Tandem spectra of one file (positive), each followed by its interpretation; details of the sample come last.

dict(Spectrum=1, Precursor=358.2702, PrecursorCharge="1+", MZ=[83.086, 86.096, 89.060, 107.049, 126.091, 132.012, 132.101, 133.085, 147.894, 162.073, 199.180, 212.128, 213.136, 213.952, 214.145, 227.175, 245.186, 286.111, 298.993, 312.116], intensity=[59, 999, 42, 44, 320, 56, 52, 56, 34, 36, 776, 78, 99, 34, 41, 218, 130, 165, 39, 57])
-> Ion C18H36N3O4+, likely [M+H]+ of C18H35N3O4; structure open. Eluted at 618 s.
Candidates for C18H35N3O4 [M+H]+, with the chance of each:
  Leu-leu-leu, CC(C)CC(N)C(=O)NC(CC(C)C)C(=O)NC(CC(C)C)C(=O)O 0.17
  none of these 0.83
Assigned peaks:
  245.186 C12H25N2O3+
  227.175 C12H23N2O2+
  212.128 C11H18NO3+
  199.180 C11H23N2O+
  132.101 C6H14NO2+
  126.091 C7H12NO+
  107.049 C7H7O+
  86.096 C5H12N+
  83.086 C6H11+

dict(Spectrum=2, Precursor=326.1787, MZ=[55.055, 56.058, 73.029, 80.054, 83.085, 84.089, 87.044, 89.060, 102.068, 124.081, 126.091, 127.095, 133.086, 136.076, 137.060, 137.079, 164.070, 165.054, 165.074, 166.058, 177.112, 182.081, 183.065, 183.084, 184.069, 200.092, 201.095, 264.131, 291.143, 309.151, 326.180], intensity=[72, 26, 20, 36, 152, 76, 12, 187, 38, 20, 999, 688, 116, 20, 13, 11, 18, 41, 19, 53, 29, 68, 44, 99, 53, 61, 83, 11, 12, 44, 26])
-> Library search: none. Formula: undetermined. By mass alone: 133.086 C6H13O3+, 126.091 C7H12NO+, 89.060 C4H9O2+, 83.085 C6H11+, 55.055 C4H7+. Possible markers: 89.060 (polyethylene glycol unit). Eluted at 613 s.

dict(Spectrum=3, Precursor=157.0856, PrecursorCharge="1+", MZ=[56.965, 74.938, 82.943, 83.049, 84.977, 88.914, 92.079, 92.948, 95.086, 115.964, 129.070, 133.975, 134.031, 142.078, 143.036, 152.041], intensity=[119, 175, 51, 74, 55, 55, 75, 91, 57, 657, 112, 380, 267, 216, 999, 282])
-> Tentative composition C8H13O3+. This scan alone may not settle the call. Much of the strong signal is not assigned to this ion. Eluted at 614 s.

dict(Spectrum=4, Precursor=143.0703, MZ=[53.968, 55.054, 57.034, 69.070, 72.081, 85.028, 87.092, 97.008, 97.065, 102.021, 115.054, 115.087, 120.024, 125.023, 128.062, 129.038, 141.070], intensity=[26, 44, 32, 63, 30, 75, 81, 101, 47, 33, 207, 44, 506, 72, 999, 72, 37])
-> Tentative composition C7H11O3+. Eluted at 604 s.

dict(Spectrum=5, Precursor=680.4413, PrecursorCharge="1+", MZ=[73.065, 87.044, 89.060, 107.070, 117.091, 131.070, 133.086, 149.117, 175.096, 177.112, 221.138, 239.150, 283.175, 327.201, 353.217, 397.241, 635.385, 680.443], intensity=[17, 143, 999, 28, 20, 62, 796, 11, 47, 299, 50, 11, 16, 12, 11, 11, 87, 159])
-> Ion C30H66NO15+, likely [M+NH4]+ of C30H62O15; structure open. Likely class: Organooxygen compounds. Eluted at 616 s.
Candidates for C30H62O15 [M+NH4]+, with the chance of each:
  CCOCCOCCOCCOCCOCCOCCOCCOCCOCCOCCOCCOCCOCCOCCO 0.43
  OCCOCCOCCOCCOCCOCCOCCCCOCCOCCOCCOCCOCCOCCOCCO 0.17
  none of these 0.40
Assigned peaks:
  680.443 C30H66NO15+ precursor
  635.385 C28H59O15+ (loss of C2H7N)
  221.138 C10H21O5+
  177.112 C8H17O4+
  175.096 C8H15O4+
  133.086 C6H13O3+
  131.070 C6H11O3+
  89.060 C4H9O2+
  87.044 C4H7O2+

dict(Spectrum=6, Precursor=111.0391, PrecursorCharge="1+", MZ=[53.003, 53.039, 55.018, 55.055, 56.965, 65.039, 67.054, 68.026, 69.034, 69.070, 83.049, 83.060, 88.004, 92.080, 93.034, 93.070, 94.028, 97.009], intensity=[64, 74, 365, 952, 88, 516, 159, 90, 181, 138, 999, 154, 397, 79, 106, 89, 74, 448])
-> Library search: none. Formula: undetermined. Eluted at 601 s.

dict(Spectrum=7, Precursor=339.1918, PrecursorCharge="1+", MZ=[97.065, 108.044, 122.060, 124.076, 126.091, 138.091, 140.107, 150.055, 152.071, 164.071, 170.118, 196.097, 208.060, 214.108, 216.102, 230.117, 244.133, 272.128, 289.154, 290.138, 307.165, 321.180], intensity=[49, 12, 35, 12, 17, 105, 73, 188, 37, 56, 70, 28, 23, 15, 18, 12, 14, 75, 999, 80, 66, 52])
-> Tentative composition C17H27N2O5+. Eluted at 598 s.
Assigned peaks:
  321.180 C17H25N2O4+ (loss of H2O)
  307.165 C16H23N2O4+ (loss of CH4O)
  290.138 C16H20NO4+ (loss of CH7NO)
  289.154 C16H21N2O3+ (loss of CH6O2)
  272.128 C16H18NO3+ (loss of CH9NO2)
  170.118 C9H16NO2+
  164.071 C9H10NO2+
  150.055 C8H8NO2+
  140.107 C8H14NO+
  138.091 C8H12NO+
  97.065 C6H9O+

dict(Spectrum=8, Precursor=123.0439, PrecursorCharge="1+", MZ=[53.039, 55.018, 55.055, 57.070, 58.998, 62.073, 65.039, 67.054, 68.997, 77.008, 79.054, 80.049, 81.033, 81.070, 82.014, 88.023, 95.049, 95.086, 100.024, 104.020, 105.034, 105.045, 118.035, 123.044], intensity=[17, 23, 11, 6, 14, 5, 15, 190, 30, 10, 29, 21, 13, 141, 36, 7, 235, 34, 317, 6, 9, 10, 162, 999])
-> Composition C7H7O2+; not identified further. May be an in-source fragment. Eluted at 612 s.

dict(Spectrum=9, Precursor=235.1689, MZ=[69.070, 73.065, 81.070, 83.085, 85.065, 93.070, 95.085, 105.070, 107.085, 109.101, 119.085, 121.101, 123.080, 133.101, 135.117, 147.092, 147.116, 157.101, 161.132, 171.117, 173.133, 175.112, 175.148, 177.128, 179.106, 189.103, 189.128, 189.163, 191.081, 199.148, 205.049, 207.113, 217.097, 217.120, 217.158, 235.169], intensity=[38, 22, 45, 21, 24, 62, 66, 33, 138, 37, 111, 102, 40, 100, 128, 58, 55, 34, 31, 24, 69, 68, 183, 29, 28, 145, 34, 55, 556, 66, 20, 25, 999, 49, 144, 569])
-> Composition C15H23O2+; not identified further. Eluted at 620 s.

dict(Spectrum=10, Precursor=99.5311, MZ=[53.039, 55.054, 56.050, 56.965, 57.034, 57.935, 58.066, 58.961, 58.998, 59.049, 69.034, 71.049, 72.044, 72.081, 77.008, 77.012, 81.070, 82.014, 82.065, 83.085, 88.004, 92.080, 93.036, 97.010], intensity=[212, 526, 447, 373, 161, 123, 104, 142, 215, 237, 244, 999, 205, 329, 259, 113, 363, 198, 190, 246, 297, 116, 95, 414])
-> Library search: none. Formula: undetermined. Eluted at 615 s.

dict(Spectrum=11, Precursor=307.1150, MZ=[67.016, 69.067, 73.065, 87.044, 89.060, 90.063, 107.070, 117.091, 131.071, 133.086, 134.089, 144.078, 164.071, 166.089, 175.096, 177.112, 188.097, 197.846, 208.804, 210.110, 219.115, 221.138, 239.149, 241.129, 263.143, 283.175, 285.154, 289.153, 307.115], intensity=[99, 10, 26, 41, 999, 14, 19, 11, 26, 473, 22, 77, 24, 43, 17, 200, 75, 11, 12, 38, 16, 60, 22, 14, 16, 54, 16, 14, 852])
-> Tentative composition C14H20NaO6+. Eluted at 603 s.
Assigned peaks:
  307.115 C14H20NaO6+ precursor
  177.112 C8H17O4+
  133.086 C6H13O3+
  89.060 C4H9O2+
  87.044 C4H7O2+
  67.016 C2H4NaO+

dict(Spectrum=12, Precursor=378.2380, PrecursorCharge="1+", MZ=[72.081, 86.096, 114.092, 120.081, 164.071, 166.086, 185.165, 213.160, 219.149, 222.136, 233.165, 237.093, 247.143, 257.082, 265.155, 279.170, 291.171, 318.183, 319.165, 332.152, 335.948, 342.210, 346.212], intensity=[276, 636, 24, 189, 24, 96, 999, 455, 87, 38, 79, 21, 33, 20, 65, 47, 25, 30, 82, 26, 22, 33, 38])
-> [M+H]+ of C20H31N3O4; a weak lead is Ile-Val-Phe, CCC(C)C(N)C(=O)NC(C(=O)NC(Cc1ccccc1)C(=O)O)C(C)C or something close to it. Likely class: Polypeptides. Eluted at 616 s.
Candidates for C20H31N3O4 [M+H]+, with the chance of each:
  Ile-Val-Phe, CCC(C)C(N)C(=O)NC(C(=O)NC(Cc1ccccc1)C(=O)O)C(C)C 0.13
  Leu-Val-Phe, CC(C)CC(N)C(=O)NC(C(=O)NC(Cc1ccccc1)C(=O)O)C(C)C 0.10
  Val-Leu-Phe, CC(C)CC(NC(=O)C(N)C(C)C)C(=O)NC(Cc1ccccc1)C(=O)O 0.07
  Val-Ile-Phe, CCC(C)C(NC(=O)C(N)C(C)C)C(=O)NC(Cc1ccccc1)C(=O)O 0.06
  none of these 0.64
Assigned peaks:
  319.165 C17H23N2O4+ (loss of C3H9N)
  279.170 C15H23N2O3+ (loss of C5H9NO)
  265.155 C14H21N2O3+
  233.165 C14H21N2O+
  219.149 C13H19N2O+
  213.160 C11H21N2O2+
  185.165 C10H21N2O+
  166.086 C9H12NO2+
  120.081 C8H10N+
  86.096 C5H12N+
  72.081 C4H10N+

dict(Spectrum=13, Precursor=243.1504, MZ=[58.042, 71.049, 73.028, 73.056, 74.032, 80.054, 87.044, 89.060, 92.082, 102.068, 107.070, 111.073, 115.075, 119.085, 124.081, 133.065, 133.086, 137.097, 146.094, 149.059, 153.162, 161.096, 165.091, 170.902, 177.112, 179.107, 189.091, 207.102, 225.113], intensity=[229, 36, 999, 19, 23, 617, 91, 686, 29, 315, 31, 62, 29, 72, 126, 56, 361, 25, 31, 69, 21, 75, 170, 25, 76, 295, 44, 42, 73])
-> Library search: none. Formula: undetermined. By mass alone: 119.085 C9H11+. Eluted at 604 s.

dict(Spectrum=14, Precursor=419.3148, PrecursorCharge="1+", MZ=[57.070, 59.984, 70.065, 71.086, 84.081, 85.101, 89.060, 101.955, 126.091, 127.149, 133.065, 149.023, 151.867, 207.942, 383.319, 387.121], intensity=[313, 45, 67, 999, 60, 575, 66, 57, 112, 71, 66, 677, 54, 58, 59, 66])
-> Ion C26H43O4+, likely [M+H]+ of C26H42O4; structure open. Likely class: Benzene and substituted derivatives. Eluted at 614 s.
Candidates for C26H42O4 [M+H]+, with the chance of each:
  Diisononyl phthalate, CC(C)CCCCCCOC(=O)c1ccccc1C(=O)OCCCCCCC(C)C 0.30
  Bis(3,5,5-trimethylhexyl) phthalate, CC(CCOC(=O)c1ccccc1C(=O)OCCC(C)CC(C)(C)C)CC(C)(C)C 0.05
  bis(2,4-dimethylheptyl) benzene-1,2-dicarboxylate, CCCC(C)CC(C)COC(=O)c1ccccc1C(=O)OCC(C)CC(C)CCC 0.03
  none of these 0.62
Assigned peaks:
  149.023 C8H5O3+
  133.065 C9H9O+
  127.149 C9H19+
  85.101 C6H13+
  71.086 C5H11+
  57.070 C4H9+

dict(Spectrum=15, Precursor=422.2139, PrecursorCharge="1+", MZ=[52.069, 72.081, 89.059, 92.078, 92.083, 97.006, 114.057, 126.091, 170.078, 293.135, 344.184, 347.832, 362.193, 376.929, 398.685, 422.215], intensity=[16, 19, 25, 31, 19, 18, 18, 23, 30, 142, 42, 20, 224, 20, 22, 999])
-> Tentative composition C20H33NNaO7+. Eluted at 619 s.
Assigned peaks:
  422.215 C20H33NNaO7+ precursor
  362.193 C18H29NNaO5+ (loss of C2H4O2)
  344.184 C18H27NNaO4+ (loss of C2H6O3)
  170.078 C6H13NNaO3+
  126.091 C7H12NO+
  89.059 C4H9O2+
  72.081 C4H10N+

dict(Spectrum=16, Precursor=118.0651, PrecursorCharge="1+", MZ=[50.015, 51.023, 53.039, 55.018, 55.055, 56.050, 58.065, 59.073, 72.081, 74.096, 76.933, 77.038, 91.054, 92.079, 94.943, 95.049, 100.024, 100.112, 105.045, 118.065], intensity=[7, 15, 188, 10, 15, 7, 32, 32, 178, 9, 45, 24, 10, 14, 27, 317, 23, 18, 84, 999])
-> Composition C8H8N+; not identified further. Eluted at 598 s.

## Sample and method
Source: Homo sapiens
Preparation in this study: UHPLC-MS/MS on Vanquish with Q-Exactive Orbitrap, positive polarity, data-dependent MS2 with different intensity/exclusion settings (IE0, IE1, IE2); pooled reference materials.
Treatment: vegan diet
Method: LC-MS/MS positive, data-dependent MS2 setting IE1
Extract: wet
Material: stool
Project: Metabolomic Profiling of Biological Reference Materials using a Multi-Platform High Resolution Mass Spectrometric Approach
Tags: Metabolomics, Biofluid
